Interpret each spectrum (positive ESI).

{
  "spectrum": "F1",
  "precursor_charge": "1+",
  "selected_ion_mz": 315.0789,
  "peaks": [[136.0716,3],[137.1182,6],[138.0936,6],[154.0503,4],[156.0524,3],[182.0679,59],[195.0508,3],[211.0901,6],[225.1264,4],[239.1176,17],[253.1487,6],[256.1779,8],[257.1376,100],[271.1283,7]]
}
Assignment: Tentative composition C10H16N2NaO8+. This scan alone may not settle the call. Some main peaks are unassigned, so the spectrum may be mixed. It comes off at 4.7 min.

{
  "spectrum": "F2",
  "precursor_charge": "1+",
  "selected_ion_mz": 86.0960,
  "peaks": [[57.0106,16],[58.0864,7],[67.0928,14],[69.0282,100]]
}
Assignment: Tentative composition C5H12N+. Some main peaks are unassigned, so the spectrum may be mixed. It comes off at 4.7 min.

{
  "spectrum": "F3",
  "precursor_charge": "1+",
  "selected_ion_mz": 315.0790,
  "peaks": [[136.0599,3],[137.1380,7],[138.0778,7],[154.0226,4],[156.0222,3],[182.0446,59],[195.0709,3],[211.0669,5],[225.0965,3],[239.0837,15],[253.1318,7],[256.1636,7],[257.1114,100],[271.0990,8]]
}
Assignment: Tentative composition C10H16N2NaO8+. This scan alone may not settle the call. Some main peaks are unassigned, so the spectrum may be mixed. It comes off at 4.7 min.

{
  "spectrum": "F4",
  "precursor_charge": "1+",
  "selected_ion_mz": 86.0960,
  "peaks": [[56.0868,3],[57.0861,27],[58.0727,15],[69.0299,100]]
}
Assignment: Tentative composition C5H12N+. Some main peaks are unassigned, so the spectrum may be mixed. It comes off at 4.7 min.

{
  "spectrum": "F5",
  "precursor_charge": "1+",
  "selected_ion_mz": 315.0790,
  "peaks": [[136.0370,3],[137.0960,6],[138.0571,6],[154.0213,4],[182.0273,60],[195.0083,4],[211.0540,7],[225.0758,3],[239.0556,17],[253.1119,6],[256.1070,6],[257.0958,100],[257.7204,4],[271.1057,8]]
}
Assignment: Tentative composition C10H16N2NaO8+. This scan alone may not settle the call. Some main peaks are unassigned, so the spectrum may be mixed. It comes off at 4.7 min.

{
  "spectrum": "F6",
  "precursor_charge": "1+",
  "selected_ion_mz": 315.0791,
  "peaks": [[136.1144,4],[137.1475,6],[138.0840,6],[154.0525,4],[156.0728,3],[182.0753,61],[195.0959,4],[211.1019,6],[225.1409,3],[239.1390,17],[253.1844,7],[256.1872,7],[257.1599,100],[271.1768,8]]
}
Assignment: Tentative composition C10H16N2NaO8+. This scan alone may not settle the call. Some main peaks are unassigned, so the spectrum may be mixed. It comes off at 4.7 min.

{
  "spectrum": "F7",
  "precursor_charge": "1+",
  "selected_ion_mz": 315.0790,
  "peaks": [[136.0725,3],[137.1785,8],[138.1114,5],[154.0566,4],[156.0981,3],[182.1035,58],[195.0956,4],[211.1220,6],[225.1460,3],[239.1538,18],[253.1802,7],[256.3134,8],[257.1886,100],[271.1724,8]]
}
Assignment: Tentative composition C10H16N2NaO8+. This scan alone may not settle the call. Some main peaks are unassigned, so the spectrum may be mixed. It comes off at 4.7 min.

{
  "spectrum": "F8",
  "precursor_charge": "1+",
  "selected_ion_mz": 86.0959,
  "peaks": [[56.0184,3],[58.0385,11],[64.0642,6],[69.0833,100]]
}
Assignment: Tentative composition C5H12N+. Some main peaks are unassigned, so the spectrum may be mixed. It comes off at 4.8 min.

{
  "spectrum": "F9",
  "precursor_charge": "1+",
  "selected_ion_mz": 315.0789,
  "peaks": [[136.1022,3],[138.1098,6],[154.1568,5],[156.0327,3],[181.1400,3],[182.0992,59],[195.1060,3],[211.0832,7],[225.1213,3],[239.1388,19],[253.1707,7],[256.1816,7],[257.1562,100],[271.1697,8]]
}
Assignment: Tentative composition C10H16N2NaO8+. This scan alone may not settle the call. Some main peaks are unassigned, so the spectrum may be mixed. It comes off at 4.8 min.

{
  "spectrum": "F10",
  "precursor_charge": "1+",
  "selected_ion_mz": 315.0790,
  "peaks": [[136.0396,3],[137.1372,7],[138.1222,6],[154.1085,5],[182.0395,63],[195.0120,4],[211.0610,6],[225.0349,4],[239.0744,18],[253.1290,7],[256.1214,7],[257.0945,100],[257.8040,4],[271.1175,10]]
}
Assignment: Tentative composition C10H16N2NaO8+. This scan alone may not settle the call. Some main peaks are unassigned, so the spectrum may be mixed. It comes off at 4.8 min.

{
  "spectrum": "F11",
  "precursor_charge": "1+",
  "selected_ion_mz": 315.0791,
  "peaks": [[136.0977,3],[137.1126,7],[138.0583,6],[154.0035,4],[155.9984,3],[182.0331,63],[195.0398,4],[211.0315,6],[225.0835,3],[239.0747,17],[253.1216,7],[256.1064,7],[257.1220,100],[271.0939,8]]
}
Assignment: Tentative composition C10H16N2NaO8+. This scan alone may not settle the call. Some main peaks are unassigned, so the spectrum may be mixed. It comes off at 4.8 min.

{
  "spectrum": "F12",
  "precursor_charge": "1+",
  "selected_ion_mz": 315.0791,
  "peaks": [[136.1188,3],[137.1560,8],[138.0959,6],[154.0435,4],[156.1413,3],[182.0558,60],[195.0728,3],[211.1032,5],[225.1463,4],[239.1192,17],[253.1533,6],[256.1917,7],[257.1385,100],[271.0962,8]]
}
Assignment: Tentative composition C10H16N2NaO8+. This scan alone may not settle the call. Some main peaks are unassigned, so the spectrum may be mixed. It comes off at 4.8 min.

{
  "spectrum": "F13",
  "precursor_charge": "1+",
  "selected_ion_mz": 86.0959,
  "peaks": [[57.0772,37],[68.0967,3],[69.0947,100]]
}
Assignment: Tentative composition C5H12N+. This scan alone may not settle the call. Some main peaks are unassigned, so the spectrum may be mixed. It comes off at 4.8 min.

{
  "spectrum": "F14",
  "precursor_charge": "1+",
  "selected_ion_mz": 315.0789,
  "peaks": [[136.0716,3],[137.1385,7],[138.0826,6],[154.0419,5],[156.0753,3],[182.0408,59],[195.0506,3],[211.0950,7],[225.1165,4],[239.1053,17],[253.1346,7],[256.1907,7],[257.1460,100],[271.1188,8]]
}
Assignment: Tentative composition C10H16N2NaO8+. This scan alone may not settle the call. Some main peaks are unassigned, so the spectrum may be mixed. It comes off at 4.8 min.

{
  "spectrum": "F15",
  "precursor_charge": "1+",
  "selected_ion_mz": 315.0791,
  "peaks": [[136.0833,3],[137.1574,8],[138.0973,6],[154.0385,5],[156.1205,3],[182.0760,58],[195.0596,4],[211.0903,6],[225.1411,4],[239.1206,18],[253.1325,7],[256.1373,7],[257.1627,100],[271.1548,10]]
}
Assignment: Tentative composition C10H16N2NaO8+. This scan alone may not settle the call. Some main peaks are unassigned, so the spectrum may be mixed. It comes off at 4.9 min.

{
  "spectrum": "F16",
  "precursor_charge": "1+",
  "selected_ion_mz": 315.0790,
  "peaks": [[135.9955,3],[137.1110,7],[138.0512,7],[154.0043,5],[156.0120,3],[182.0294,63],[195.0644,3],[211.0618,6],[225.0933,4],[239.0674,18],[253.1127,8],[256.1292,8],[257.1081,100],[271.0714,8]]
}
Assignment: Tentative composition C10H16N2NaO8+. This scan alone may not settle the call. Some main peaks are unassigned, so the spectrum may be mixed. It comes off at 4.9 min.

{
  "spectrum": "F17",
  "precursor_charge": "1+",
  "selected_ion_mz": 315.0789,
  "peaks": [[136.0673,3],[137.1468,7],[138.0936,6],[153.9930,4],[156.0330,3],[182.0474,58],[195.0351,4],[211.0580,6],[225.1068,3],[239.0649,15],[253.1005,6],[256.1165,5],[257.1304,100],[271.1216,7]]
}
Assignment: Tentative composition C10H16N2NaO8+. This scan alone may not settle the call. Some main peaks are unassigned, so the spectrum may be mixed. It comes off at 4.9 min.

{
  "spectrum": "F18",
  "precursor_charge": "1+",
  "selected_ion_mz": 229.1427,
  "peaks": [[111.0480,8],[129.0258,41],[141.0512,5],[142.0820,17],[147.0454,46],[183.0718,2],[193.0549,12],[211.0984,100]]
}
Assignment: Tentative composition C12H21O4+. This scan alone may not settle the call. Some main peaks are unassigned, so the spectrum may be mixed. It comes off at 4.9 min.

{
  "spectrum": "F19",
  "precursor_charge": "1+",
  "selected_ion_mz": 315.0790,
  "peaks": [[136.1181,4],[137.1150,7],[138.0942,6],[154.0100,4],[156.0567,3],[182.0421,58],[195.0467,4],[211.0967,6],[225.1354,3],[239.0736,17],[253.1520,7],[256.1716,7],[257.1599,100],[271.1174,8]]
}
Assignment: Tentative composition C10H16N2NaO8+. This scan alone may not settle the call. Some main peaks are unassigned, so the spectrum may be mixed. It comes off at 4.9 min.

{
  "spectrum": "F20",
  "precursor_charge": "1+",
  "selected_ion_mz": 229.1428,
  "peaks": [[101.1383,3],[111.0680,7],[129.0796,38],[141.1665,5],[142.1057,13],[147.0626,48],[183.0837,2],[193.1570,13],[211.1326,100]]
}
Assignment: Ion C12H21O4+, likely [M+H]+ of C12H20O4; structure open. Some main peaks are unassigned, so the spectrum may be mixed. It comes off at 4.9 min.

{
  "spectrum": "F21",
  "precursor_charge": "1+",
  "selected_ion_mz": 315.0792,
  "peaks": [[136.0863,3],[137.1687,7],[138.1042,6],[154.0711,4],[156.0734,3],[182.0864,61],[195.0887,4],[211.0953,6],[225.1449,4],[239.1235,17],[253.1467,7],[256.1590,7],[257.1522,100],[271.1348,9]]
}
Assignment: Tentative composition C10H16N2NaO8+. This scan alone may not settle the call. Some main peaks are unassigned, so the spectrum may be mixed. It comes off at 4.9 min.

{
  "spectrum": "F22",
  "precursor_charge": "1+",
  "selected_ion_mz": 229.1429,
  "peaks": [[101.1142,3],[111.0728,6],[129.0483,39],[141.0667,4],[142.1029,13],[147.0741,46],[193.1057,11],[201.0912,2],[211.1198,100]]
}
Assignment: Tentative composition C12H21O4+. This scan alone may not settle the call. Some main peaks are unassigned, so the spectrum may be mixed. It comes off at 4.9 min.

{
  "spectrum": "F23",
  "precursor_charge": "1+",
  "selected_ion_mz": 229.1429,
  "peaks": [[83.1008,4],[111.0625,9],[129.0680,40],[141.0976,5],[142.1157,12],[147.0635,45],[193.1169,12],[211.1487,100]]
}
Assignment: Tentative composition C12H21O4+. This scan alone may not settle the call. Some main peaks are unassigned, so the spectrum may be mixed. It comes off at 4.9 min.

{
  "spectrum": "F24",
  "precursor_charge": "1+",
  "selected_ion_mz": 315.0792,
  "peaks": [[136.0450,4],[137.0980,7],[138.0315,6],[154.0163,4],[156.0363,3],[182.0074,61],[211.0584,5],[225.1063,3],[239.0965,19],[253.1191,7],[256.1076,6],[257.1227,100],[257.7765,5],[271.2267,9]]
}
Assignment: Tentative composition C10H16N2NaO8+. This scan alone may not settle the call. Some main peaks are unassigned, so the spectrum may be mixed. It comes off at 4.9 min.

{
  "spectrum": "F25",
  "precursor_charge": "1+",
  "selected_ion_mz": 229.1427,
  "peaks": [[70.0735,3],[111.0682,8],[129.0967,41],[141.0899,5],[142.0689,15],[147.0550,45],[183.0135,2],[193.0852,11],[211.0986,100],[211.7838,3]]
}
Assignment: Tentative composition C12H21O4+. This scan alone may not settle the call. Some main peaks are unassigned, so the spectrum may be mixed. It comes off at 5.0 min.

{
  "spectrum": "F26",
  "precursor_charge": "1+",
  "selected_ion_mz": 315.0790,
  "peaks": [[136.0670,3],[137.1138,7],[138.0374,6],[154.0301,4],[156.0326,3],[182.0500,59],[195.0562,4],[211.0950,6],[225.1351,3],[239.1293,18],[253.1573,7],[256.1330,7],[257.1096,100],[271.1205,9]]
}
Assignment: Tentative composition C10H16N2NaO8+. This scan alone may not settle the call. Some main peaks are unassigned, so the spectrum may be mixed. It comes off at 5.0 min.

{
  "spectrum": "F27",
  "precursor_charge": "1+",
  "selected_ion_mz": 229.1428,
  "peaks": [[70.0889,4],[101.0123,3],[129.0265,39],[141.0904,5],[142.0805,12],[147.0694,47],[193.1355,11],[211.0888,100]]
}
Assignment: Ion formula C12H21O4+; adduct and structure open. This scan alone may not settle the call. Some main peaks are unassigned, so the spectrum may be mixed. It comes off at 5.0 min.

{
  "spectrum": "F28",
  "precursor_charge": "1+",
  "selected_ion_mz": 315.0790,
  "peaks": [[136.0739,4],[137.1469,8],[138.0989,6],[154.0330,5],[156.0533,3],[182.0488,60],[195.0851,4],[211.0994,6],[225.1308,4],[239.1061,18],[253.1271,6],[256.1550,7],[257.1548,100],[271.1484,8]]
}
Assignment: Tentative composition C10H16N2NaO8+. This scan alone may not settle the call. Some main peaks are unassigned, so the spectrum may be mixed. It comes off at 5.0 min.

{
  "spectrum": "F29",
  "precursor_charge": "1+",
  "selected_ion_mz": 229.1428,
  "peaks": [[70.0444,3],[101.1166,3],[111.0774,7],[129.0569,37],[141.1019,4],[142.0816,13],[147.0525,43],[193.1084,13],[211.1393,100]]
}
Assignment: Tentative composition C12H21O4+. This scan alone may not settle the call. Some main peaks are unassigned, so the spectrum may be mixed. It comes off at 5.0 min.

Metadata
MS platform: LTQ Orbitrap Velos (Thermo Scientific)
This injection: run type: pooled QC
Title: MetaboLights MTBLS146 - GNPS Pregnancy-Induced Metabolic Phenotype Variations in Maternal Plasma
Tags: Homo sapiens
MassIVE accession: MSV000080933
